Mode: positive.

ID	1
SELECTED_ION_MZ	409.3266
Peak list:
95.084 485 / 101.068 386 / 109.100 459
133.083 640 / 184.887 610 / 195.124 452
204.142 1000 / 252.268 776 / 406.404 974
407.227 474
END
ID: Low-mass fragments fit 101.068 C4H9N2O+. Elutes at 861 s.

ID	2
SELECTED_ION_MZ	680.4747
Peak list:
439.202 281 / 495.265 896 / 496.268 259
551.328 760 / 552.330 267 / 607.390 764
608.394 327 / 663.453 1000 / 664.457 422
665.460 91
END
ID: Likely Tris(2,4-di-tert-butylphenyl)phosphate, CC(C)(C)c1ccc(OP(=O)(Oc2ccc(C(C)(C)C)cc2C(C)(C)C)Oc2ccc(C(C)(C)C)cc2C(C)(C)C)c(C(C)(C)C)c1 (C42H63O4P, [M+NH4]+). Confidence 0.80. Elutes at 897 s.
Chance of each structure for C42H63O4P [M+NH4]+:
Tris(2,4-di-tert-butylphenyl)phosphate, CC(C)(C)c1ccc(OP(=O)(Oc2ccc(C(C)(C)C)cc2C(C)(C)C)Oc2ccc(C(C)(C)C)cc2C(C)(C)C)c(C(C)(C)C)c1: 80%
none of these: 20%
Fragment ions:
439.202 = C26H32O4P+
495.265 = C30H40O4P+
551.328 = C34H48O4P+
607.390 = C38H56O4P+ loss of C4H11N
663.453 = C42H64O4P+ loss of NH3

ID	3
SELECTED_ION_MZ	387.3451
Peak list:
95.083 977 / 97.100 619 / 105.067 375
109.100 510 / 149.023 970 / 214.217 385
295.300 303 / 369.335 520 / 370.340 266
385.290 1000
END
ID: Tentative composition C23H47O4+. Elutes at 872 s.

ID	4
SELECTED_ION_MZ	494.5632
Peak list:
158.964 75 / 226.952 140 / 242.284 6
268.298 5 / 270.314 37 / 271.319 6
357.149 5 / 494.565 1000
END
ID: Tentative composition C34H72N+. A better scan would help confirm this. Elutes at 884 s.

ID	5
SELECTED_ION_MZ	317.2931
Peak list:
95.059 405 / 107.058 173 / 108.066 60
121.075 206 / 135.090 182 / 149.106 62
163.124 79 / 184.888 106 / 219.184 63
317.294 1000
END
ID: Tentative composition C21H37N2+. Confidence 0.56. Elutes at 866 s.
Fragment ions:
95.059 = C5H7N2+
107.058 = C6H7N2+
121.075 = C7H9N2+
135.090 = C8H11N2+
149.106 = C9H13N2+
219.184 = C14H23N2+ loss of C7H14
317.294 = precursor

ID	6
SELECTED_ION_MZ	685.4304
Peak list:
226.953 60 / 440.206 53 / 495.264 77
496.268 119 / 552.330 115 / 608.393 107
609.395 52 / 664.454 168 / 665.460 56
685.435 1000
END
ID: Likely formula C42H63O4P ([M+Na]+, ion C42H63NaO4P+). Confidence 0.76. Elutes at 890 s.
Chance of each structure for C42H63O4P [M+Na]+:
Tris(2,4-di-tert-butylphenyl)phosphate, CC(C)(C)c1ccc(OP(=O)(Oc2ccc(C(C)(C)C)cc2C(C)(C)C)Oc2ccc(C(C)(C)C)cc2C(C)(C)C)c(C(C)(C)C)c1: 30%
none of these: 70%

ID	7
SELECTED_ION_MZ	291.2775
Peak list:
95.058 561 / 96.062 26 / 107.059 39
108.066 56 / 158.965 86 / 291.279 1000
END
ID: Formula candidates: C19H35N2+ 0.83. The first would be C19H34N2 as [M+H]+. Assuming C19H35N2+: assigned ions: 107.059 C6H7N2+, 95.058 C5H7N2+. Elutes at 863 s.

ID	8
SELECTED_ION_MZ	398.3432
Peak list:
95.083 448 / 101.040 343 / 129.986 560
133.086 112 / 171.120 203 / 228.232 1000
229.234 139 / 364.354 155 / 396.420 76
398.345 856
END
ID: Losses from the precursor: H2S to 364.354. Formula candidates: C24H48NOS+ 0.22. Elutes at 886 s.

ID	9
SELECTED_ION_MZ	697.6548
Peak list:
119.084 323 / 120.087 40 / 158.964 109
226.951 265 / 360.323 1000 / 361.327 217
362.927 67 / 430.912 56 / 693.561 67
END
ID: Ion formula C44H86N2NaO2+; adduct and structure open. A better scan would help confirm this. Confidence 0.95. Elutes at 859 s.

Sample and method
Source: Xenorhabdus
MS platform: impact
Preparation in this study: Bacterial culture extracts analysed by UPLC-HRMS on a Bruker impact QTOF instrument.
Project: Xenorhabdus Photorhabdus GoetheUni
